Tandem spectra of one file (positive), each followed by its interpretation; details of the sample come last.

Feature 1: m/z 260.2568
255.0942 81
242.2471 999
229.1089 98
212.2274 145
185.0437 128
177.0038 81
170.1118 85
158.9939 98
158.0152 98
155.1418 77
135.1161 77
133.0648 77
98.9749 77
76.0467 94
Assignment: Ion formula probably C15H34NO2+. This scan alone may not settle the call. Retention time: 3.6 min.
Assigned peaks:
242.2471: C15H32NO+
135.1161: C10H15+

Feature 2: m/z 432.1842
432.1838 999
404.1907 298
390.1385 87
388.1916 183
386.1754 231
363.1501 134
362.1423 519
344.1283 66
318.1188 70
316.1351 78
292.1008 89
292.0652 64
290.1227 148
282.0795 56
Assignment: Tentative formulas, best first: C22H28FN3O3P+ 0.13. Retention time: 4.0 min.

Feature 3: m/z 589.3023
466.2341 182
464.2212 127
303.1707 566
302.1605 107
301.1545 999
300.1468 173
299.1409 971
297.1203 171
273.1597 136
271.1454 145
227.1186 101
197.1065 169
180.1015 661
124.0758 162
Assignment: C33H41N4O6+; most likely C33H40N4O6 as [M+H]+. No structure assigned. Likely class: Tetrapyrroles and derivatives. Retention time: 4.9 min.
Assigned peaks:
464.2212: C31H30NO3+
303.1707: C17H23N2O3+
301.1545: C17H21N2O3+
297.1203: C14H19NO6+•
273.1597: C16H21N2O2+
197.1065: C13H13N2+
180.1015: C10H14NO2+
124.0758: C7H10NO+
Candidates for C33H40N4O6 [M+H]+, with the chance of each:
0.30 C=CC1=C(C)C(Cc2[nH]c(Cc3[nH]c(CC4NC(=O)C(C)=C4C=C)c(C)c3CCC(=O)O)c(CCC(=O)O)c2C)NC1=O
0.03 C=CC1=C(C)C(Cc2[nH]c(Cc3[nH]c(CC4NC(=O)C(C=C)=C4C)c(C)c3CCC(=O)O)c(CCC(=O)O)c2C)NC1=O (in silico)
0.67 something else

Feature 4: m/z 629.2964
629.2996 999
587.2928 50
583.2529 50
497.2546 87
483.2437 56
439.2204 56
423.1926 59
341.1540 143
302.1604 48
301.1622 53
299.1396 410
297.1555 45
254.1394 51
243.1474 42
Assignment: Neutral losses: C2H6O to 583.2529, C5H8O4 to 497.2546. Retention time: 3.7 min.

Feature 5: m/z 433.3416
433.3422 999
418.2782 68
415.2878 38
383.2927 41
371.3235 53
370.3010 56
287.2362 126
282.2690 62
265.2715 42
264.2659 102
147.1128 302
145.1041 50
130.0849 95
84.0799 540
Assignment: A weak lead: FA 20:4 amide of lysine, C26H44N2O3, [M+H]+. Retention time: 4.5 min.
Assigned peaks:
433.3422: C26H45N2O3+ (precursor)
287.2362: C20H31O+
147.1128: C6H15N2O2+
130.0849: C6H12NO2+
84.0799: C5H10N+

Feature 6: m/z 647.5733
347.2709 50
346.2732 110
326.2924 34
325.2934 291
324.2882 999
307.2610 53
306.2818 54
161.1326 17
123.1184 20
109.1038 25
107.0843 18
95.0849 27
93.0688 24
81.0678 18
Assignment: Ion formula probably C40H75N2O4+. Retention time: 5.5 min.
Assigned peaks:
347.2709: C26H35+
346.2732: C22H36NO2+
324.2882: C20H38NO2+
307.2610: C20H35O2+

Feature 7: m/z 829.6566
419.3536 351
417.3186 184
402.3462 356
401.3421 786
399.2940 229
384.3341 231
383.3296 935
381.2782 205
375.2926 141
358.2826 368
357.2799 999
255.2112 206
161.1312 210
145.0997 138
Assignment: Unknown. Retention time: 4.1 min.

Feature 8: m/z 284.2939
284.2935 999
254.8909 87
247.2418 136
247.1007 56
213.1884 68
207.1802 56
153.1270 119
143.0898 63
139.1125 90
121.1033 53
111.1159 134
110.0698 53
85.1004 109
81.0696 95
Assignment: Ion formula probably C18H38NO+. Retention time: 7.0 min.

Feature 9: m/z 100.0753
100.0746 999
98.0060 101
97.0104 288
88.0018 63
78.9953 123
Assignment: Ion formula probably C5H10NO+. This scan alone may not settle the call. Retention time: 5.2 min.

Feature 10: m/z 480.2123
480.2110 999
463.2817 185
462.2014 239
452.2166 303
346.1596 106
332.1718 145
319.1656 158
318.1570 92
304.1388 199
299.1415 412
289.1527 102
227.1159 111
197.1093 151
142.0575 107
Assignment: Ion formula probably C26H30N3O6+. Retention time: 3.7 min.
Assigned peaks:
480.2110: C26H30N3O6+ (precursor)
462.2014: C26H28N3O5+
452.2166: C25H30N3O5+
332.1718: C18H24N2O4+•
319.1656: C17H23N2O4+
318.1570: C17H22N2O4+•
299.1415: C22H19O+
289.1527: C16H21N2O3+

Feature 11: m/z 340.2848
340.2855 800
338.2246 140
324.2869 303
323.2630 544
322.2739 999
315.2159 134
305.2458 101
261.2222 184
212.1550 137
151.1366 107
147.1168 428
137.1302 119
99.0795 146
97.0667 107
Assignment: The ion is C20H38NO3+. Retention time: 4.3 min.

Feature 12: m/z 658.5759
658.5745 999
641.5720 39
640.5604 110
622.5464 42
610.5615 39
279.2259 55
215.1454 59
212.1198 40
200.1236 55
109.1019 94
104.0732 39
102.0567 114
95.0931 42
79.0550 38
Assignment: Ion formula probably C42H76NO4+. Retention time: 7.4 min.

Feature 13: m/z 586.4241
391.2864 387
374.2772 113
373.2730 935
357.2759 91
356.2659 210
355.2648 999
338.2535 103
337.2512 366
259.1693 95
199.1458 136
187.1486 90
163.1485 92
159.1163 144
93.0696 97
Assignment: By mass alone: 159.1163 C12H15+, 93.0696 C7H9+. Retention time: 3.8 min.

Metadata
Source: Homo sapiens
Acquired on: maXis
Study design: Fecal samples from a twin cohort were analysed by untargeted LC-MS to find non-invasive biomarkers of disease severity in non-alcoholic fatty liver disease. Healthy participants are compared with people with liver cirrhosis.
Sample: clinical group: healthy; method: reverse phase C18, ESI positive, maXis II; material: feces; extract: methanol-water (1:1)
Study: twin study
